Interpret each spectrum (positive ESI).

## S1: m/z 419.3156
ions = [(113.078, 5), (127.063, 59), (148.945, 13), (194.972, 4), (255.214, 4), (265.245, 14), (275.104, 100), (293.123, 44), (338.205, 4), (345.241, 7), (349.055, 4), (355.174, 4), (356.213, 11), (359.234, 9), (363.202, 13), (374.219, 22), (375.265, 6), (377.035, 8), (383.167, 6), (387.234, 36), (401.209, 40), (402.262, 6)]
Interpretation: Ion formula probably C26H43O4+. Much of the strong signal is not assigned to this ion. RT = 18.9 min

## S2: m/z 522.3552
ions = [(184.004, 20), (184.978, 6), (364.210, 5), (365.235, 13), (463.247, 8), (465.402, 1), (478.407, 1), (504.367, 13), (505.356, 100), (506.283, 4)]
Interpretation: The ion is C26H53NO7P+. This scan alone may not settle the call. RT = 19.7 min

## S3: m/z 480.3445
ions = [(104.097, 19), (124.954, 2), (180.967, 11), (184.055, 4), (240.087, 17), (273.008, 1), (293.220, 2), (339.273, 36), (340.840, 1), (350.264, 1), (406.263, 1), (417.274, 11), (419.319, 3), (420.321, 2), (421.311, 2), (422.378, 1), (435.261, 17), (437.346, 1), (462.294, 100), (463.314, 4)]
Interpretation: The ion is C24H51NO6P+. This scan alone may not settle the call. RT = 20.3 min

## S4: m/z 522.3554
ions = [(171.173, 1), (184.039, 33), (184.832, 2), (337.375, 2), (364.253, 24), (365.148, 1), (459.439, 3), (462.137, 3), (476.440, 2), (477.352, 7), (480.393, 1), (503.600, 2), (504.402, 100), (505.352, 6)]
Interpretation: The ion is C26H53NO7P+. This scan alone may not settle the call. Much of the strong signal is not assigned to this ion. RT = 20.4 min

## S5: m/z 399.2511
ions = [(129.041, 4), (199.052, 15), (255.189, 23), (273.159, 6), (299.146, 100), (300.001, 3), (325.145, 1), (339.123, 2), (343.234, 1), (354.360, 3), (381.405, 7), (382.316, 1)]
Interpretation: The ion is C18H40O7P+. This scan alone may not settle the call. Much of the strong signal is not assigned to this ion. RT = 20.9 min

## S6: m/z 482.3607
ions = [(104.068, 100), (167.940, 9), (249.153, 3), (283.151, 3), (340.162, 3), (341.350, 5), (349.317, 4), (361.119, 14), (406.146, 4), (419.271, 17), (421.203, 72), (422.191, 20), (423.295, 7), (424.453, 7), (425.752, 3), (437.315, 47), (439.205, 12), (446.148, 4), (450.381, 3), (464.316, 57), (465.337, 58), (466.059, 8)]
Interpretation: The ion is C24H53NO6P+. This scan alone may not settle the call. Much of the strong signal is not assigned to this ion. RT = 21.0 min

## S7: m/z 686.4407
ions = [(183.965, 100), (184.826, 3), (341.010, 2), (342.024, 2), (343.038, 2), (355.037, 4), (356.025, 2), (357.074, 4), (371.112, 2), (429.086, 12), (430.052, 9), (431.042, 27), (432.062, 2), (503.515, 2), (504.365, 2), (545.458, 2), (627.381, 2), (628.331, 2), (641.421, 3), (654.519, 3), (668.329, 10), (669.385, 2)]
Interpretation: Tentative formulas, best first: C36H65NO9P+, score 0.12. RT = 21.1 min

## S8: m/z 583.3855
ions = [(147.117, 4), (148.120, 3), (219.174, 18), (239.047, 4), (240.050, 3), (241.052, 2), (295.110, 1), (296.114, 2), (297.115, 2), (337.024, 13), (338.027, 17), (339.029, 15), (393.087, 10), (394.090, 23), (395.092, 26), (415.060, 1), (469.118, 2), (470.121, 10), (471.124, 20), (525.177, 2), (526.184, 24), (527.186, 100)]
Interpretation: Ion formula probably C33H51N4O5+. Another ion of the same compound would help confirm this. Much of the strong signal is not assigned to this ion. RT = 21.3 min

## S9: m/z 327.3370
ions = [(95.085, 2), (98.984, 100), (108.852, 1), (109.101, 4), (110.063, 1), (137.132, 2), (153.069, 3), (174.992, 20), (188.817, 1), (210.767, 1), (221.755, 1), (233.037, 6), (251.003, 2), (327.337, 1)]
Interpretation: Ion formula probably C20H43N2O+. The call may need more than this one scan. RT = 23.2 min

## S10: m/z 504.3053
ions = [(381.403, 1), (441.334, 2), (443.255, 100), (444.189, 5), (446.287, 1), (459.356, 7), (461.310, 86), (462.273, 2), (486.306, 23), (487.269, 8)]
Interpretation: The ion is C23H48NNaO7P+. This scan alone may not settle the call. Much of the strong signal is not assigned to this ion. RT = 23.3 min

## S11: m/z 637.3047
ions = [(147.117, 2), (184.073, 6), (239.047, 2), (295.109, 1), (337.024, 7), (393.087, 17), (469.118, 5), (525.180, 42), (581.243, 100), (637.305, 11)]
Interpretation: Losses from the precursor: C4H8 to 581.243. Tentative formulas, best first: C27H50NaO15+, score 0.56. If right, neutral C27H50O15, [M+Na]+. Under C27H50NaO15+: main product ions: 581.243 C23H42NaO15+, 525.180 C19H34NaO15+, 469.118 C15H26NaO15+, 393.087 C11H21O15+, 337.024 C7H13O15+. RT = 23.3 min

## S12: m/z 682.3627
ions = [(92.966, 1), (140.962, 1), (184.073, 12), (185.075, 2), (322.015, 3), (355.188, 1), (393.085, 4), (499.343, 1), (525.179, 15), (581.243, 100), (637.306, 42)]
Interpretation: Losses from the precursor: C2H7N to 637.306. Tentative formulas, best first: C35H58NO8P2+, score 0.23. RT = 23.4 min

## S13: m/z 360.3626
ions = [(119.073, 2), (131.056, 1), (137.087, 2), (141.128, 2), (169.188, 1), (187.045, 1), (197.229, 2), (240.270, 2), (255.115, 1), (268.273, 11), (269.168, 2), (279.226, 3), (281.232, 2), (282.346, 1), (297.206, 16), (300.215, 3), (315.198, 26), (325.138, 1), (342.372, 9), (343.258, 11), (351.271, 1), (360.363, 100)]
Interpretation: The ion is C25H46N+. This scan alone may not settle the call. RT = 23.5 min

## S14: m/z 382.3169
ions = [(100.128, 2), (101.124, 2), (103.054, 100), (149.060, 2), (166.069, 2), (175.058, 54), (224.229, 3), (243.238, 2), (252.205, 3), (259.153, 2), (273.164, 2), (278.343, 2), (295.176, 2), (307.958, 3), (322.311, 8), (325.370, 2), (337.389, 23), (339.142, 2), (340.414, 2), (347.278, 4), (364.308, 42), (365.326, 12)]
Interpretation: Losses from the precursor: H2O to 364.308. Fragments with one fitting formula: 103.054 C8H7+. RT = 23.6 min

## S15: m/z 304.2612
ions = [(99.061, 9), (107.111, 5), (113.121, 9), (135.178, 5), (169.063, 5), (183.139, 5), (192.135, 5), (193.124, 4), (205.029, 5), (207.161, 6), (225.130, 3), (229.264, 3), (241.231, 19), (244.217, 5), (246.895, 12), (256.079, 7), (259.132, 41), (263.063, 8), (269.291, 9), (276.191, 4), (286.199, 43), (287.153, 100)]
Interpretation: The ion is C18H35NNaO+. Another ion of the same compound would help confirm this. Much of the strong signal is not assigned to this ion. RT = 23.6 min

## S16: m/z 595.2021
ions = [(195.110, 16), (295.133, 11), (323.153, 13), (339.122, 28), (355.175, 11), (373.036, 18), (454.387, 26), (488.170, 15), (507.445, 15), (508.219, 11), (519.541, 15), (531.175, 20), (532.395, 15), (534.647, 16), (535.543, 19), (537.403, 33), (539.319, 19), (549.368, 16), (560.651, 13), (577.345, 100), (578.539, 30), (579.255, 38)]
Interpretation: Ion formula probably C28H35O14+. Much of the strong signal is not assigned to this ion. RT = 23.7 min

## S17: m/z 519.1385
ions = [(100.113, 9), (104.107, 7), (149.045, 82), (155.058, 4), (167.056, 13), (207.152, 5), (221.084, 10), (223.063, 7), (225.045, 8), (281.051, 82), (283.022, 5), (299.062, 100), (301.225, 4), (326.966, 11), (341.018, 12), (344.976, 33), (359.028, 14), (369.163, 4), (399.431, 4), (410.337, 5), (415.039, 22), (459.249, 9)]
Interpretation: Fragments with one fitting formula: 104.107 C5H14NO+, 100.113 C6H14N+. RT = 23.8 min

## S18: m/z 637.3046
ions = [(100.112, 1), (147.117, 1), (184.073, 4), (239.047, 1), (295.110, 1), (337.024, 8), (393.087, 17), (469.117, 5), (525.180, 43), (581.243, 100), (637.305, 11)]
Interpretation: Losses from the precursor: C4H8 to 581.243. Tentative formulas, best first: C27H50NaO15+, score 0.09. RT = 24.8 min

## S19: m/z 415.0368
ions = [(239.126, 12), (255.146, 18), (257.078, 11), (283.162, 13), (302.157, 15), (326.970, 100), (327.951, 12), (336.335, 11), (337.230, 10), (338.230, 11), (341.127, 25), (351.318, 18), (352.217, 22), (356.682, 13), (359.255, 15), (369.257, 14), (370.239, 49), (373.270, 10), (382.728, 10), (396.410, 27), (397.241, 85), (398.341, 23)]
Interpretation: Likely inorganic or metal-containing ion. This scan alone may not settle the call. (p = 0.78). RT = 27.7 min

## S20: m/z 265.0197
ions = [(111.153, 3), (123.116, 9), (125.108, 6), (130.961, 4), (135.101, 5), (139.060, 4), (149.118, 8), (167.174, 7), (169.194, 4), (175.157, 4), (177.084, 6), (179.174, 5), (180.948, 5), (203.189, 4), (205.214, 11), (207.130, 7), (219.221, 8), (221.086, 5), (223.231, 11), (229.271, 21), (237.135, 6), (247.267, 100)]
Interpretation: No confident match or formula. RT = 28.9 min

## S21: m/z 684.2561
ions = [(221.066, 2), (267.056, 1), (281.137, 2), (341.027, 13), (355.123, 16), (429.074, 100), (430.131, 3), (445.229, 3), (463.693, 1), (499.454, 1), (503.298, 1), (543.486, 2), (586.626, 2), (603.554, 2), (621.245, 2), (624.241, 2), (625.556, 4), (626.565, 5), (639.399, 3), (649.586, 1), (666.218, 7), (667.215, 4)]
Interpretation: Likely siloxane background ion. This scan alone may not settle the call. (p = 0.93). RT = 28.9 min

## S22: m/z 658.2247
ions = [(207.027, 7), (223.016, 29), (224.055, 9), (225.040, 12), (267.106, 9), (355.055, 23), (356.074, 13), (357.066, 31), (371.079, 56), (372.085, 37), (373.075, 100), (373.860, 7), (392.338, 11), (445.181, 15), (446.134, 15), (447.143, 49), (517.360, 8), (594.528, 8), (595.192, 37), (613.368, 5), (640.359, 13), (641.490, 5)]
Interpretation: Tentative formulas, best first: C34H37NNaO11+, score 0.08. RT = 29.5 min

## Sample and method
Organism: Mus musculus
MS platform: LTQ Orbitrap Velos Pro
Preparation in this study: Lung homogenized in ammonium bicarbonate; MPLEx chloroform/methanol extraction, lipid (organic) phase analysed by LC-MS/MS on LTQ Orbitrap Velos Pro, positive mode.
Sample metadata: time: 1 days; method: lipidomics LC-MS/MS positive mode, LTQ Orbitrap Velos Pro; material: lung
Data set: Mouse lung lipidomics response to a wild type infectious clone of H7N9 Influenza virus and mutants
